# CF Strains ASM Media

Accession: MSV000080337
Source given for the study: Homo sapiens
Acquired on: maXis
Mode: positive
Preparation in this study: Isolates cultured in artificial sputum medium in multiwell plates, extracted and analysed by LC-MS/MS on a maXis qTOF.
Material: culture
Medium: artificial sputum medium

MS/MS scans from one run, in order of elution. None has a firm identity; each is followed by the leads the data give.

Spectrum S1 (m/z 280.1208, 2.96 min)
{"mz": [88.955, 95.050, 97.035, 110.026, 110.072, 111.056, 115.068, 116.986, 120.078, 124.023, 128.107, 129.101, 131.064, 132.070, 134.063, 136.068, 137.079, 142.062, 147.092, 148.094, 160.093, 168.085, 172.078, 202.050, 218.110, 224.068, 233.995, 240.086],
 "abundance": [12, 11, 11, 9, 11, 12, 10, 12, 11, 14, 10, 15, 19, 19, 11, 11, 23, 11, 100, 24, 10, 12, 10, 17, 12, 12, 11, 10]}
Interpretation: Losses from the precursor: C6H10O4 to 134.063. By mass alone: 111.056 C5H7N2O+. Formula: undetermined. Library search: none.

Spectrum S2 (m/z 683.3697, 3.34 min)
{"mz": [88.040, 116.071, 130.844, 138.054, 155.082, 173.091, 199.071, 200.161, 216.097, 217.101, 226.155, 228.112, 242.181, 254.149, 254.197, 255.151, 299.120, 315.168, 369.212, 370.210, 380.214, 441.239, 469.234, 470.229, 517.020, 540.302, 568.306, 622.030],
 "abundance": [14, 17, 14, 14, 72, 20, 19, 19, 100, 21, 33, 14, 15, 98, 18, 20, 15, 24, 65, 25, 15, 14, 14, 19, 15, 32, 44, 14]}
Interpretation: By mass alone: 116.071 C5H10NO2+, 88.040 C3H6NO2+. Formula: undetermined. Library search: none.

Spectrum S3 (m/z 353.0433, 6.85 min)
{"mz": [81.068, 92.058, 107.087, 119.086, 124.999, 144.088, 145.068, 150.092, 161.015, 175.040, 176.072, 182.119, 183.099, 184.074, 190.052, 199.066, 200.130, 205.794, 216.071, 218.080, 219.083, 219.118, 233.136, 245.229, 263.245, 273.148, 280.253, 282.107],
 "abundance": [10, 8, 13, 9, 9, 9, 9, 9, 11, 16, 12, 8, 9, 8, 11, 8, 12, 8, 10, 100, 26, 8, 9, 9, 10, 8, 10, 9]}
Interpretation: By mass alone: 119.086 C9H11+. Formula: undetermined. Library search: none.

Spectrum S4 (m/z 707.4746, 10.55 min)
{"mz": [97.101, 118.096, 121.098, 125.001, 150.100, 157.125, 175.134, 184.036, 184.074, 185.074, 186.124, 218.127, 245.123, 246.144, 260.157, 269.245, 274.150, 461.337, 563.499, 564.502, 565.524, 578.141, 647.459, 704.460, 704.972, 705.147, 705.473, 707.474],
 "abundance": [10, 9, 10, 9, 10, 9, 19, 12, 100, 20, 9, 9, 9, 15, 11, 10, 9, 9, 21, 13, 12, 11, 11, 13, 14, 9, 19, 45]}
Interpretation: By mass alone: 97.101 C7H13+. Formula: undetermined. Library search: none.

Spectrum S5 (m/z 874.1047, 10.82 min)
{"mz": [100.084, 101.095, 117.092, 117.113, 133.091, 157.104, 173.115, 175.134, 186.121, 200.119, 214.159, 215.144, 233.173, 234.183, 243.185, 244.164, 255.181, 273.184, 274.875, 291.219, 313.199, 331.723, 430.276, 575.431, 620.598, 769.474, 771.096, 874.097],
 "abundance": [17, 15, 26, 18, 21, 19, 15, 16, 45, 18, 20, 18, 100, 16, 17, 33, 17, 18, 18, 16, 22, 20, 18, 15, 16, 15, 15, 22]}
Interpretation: By mass alone: 117.113 C4H13N4+, 117.092 C6H13O2+. Formula: undetermined. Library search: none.
